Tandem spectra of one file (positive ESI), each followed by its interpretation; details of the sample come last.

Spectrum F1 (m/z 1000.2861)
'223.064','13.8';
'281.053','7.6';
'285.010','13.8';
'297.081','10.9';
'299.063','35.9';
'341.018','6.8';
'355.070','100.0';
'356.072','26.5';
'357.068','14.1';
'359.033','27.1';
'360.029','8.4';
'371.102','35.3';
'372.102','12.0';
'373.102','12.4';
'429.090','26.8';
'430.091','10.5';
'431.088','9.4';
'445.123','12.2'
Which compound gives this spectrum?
Likely siloxane background ion. Retention 719 s.

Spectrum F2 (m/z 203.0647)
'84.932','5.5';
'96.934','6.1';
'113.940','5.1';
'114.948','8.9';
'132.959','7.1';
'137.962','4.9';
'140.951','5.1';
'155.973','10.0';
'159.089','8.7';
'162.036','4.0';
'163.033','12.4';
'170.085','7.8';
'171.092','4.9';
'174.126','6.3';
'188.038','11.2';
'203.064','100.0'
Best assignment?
Tentative composition C11H11N2S+. The call may need more than this one scan. Retention 786 s.

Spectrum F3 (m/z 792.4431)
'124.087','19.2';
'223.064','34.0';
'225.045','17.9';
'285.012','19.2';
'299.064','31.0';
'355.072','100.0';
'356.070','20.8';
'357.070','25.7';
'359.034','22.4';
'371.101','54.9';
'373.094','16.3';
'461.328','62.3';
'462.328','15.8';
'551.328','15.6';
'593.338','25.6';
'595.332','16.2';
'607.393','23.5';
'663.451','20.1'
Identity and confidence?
Not annotated. Retention 696 s.

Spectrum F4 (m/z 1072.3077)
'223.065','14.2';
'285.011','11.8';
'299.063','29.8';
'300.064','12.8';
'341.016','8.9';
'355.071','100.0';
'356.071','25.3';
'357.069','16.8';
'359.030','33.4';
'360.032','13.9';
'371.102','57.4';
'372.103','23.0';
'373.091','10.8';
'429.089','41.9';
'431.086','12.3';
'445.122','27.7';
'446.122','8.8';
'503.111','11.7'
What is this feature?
Likely siloxane background ion. Retention 739 s.

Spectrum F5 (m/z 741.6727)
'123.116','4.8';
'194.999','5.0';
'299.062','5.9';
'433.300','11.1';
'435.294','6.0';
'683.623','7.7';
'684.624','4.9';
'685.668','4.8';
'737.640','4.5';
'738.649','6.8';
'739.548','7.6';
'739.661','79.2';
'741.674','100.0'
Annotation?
By mass alone: 123.116 C9H15+. Ranked ion formulas (unconfirmed): C44H89N2O6+ (64% of fragment height). Retention 732 s.

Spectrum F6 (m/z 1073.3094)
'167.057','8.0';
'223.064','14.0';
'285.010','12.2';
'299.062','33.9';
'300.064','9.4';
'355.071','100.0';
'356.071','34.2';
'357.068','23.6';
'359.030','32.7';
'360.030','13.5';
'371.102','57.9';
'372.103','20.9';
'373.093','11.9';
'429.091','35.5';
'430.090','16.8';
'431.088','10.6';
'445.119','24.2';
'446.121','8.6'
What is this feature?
Likely siloxane background ion. Retention 747 s.

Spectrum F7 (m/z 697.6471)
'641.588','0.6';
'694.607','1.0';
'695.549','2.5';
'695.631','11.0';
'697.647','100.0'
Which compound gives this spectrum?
Tentative composition C45H86NaO3+. This ion alone may not settle the call. Retention 707 s.

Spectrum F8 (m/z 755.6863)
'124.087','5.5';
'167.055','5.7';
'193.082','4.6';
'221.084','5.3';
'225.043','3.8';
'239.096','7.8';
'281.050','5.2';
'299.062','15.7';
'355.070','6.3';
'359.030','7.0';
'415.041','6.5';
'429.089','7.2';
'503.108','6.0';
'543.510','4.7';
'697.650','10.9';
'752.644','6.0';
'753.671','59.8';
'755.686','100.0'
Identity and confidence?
Likely siloxane background ion. Retention 726 s.

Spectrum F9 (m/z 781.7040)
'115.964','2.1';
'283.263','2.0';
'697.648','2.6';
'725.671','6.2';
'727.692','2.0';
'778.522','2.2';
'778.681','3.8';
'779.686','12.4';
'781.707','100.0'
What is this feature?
Tentative composition C47H93N2O6+. Retention 750 s.

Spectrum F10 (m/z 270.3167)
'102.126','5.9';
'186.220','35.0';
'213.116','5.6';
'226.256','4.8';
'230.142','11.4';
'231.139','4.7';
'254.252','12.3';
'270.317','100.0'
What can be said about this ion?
Tentative composition C18H40N+. Retention 730 s.

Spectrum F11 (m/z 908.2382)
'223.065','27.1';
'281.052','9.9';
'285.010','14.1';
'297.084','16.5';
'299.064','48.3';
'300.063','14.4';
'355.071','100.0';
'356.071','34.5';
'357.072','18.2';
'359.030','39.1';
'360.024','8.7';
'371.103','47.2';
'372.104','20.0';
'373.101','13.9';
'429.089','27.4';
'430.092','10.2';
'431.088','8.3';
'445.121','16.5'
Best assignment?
Likely siloxane background ion. Retention 720 s.

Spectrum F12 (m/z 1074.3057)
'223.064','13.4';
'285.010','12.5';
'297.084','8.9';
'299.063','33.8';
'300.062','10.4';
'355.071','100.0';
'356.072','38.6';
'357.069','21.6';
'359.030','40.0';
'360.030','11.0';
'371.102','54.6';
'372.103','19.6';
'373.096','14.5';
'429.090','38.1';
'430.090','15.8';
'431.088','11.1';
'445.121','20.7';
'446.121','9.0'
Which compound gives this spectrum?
Likely siloxane background ion. Retention 676 s.

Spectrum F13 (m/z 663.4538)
'83.080','6.3';
'109.101','6.0' <C8H13+>;
'111.116','6.2' <C8H15+>;
'123.117','6.8' <C9H15+>;
'139.004','7.1';
'171.015','6.3';
'173.007','15.6';
'439.205','32.7' <C26H32O4P+>;
'440.205','7.4';
'495.265','100.0' <C30H40O4P+>;
'496.269','41.5';
'551.330','48.9' <C34H48O4P+>;
'552.333','20.3';
'607.390','23.2' <C38H56O4P+ (C4H8 lost)>;
'608.394','13.6';
'660.584','6.9';
'661.523','8.5';
'663.459','13.3' <C42H64O4P+ (precursor)>
Identity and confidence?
[M+H]+ of C42H63O4P, probably Tris(2,4-di-tert-butylphenyl)phosphate, CC(C)(C)c1ccc(OP(=O)(Oc2ccc(C(C)(C)C)cc2C(C)(C)C)Oc2ccc(C(C)(C)C)cc2C(C)(C)C)c(C(C)(C)C)c1. Retention 709 s.
Structure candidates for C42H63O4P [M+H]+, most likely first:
  Tris(2,4-di-tert-butylphenyl)phosphate, CC(C)(C)c1ccc(OP(=O)(Oc2ccc(C(C)(C)C)cc2C(C)(C)C)Oc2ccc(C(C)(C)C)cc2C(C)(C)C)c(C(C)(C)C)c1 (0.80)
  not listed (0.20)

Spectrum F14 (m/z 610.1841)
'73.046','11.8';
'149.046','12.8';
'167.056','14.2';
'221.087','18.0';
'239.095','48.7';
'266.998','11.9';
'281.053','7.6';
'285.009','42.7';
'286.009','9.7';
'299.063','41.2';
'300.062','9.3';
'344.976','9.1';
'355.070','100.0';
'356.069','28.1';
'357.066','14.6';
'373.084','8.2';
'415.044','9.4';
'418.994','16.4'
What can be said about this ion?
Likely siloxane background ion. This scan alone may not settle the call. Retention 691 s.

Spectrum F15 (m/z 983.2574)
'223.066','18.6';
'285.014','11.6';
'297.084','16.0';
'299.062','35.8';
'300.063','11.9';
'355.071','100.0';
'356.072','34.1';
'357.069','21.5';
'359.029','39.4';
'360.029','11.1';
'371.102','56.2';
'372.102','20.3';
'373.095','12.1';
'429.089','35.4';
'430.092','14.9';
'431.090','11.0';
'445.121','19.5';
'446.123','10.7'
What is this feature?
Likely siloxane background ion. Retention 738 s.

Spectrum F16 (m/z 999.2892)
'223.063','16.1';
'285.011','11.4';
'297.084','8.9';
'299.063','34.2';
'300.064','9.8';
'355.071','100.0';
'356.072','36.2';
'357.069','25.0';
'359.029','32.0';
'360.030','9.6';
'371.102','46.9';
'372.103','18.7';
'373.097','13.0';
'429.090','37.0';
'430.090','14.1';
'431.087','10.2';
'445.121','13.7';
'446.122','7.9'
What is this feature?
Likely siloxane background ion. Retention 684 s.

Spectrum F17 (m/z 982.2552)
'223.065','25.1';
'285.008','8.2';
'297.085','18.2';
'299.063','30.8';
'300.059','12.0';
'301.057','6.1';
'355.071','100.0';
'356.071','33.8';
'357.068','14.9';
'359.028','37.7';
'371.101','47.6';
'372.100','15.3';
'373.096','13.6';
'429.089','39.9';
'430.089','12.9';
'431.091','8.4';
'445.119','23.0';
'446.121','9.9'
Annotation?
Likely siloxane background ion. Retention 732 s.

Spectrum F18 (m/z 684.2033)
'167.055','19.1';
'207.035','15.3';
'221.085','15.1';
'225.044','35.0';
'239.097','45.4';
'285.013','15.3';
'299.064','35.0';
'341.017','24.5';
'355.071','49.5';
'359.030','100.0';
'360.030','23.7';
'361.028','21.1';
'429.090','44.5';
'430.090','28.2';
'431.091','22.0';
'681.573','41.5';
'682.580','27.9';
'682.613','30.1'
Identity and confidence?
Likely siloxane background ion. Retention 723 s.

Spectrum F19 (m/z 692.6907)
'95.086','30.0' <C7H11+>;
'97.100','31.7' <C7H13+>;
'107.084','23.1';
'109.102','57.1' <C8H13+>;
'111.117','44.8' <C8H15+>;
'137.134','22.6';
'139.147','25.8' <C10H19+>;
'163.149','16.7' <C12H19+>;
'165.162','16.9';
'177.166','20.5';
'656.631','18.4';
'657.654','100.0' <C45H85O2+ (H2O + NH3 lost)>;
'658.653','53.5' <C44H84NO2+ (CH6O lost)>;
'659.659','20.3';
'675.659','26.0';
'676.672','26.0';
'689.544','22.2';
'690.567','16.5'
Which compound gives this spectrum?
Tentative composition C45H90NO3+. Retention 711 s.

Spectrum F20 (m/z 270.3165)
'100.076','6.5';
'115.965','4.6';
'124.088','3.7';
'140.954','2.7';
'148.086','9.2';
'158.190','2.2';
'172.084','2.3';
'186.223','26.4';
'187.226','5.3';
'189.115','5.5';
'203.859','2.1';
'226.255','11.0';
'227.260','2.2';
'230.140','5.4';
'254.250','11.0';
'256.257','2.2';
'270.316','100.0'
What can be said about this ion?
Composition C18H40N+; not identified further. Retention 791 s.

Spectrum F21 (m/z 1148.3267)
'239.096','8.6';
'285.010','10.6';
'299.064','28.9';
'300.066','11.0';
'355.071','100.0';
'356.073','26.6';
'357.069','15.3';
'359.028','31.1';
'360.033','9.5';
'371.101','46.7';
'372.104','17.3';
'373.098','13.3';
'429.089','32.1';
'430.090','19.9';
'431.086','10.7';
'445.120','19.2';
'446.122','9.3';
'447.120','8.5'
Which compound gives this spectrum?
Likely siloxane background ion. Retention 763 s.

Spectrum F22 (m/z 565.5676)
'281.294','19.5' <C18H37N2+>;
'282.279','92.6' <C18H36NO+>;
'283.288','16.4';
'299.305','13.7' <C18H39N2O+>;
'309.329','22.9';
'310.312','100.0' <C20H40NO+>;
'311.314','28.0';
'312.326','5.4' <C20H42NO+>;
'327.336','27.2' <C20H43N2O+>;
'563.313','4.1';
'563.393','10.5';
'565.572','8.0' <C36H73N2O2+ (precursor)>
Identity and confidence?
[M+H]+ of C36H72N2O2; a weak lead is N-[2-(hexadecanoylamino)ethyl]octadecanamide, CCCCCCCCCCCCCCCCCC(=O)NCCNC(=O)CCCCCCCCCCCCCCC or something close to it. Class: Fatty Acyls. Retention 717 s.
Structure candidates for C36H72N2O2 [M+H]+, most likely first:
  N-[2-(hexadecanoylamino)ethyl]octadecanamide, CCCCCCCCCCCCCCCCCC(=O)NCCNC(=O)CCCCCCCCCCCCCCC (0.43)
  not listed (0.57)

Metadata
Mass spectrometer: maXis
Run type: blank
Method: C18 reverse phase, positive ESI, Bruker maXis Impact HD
Title: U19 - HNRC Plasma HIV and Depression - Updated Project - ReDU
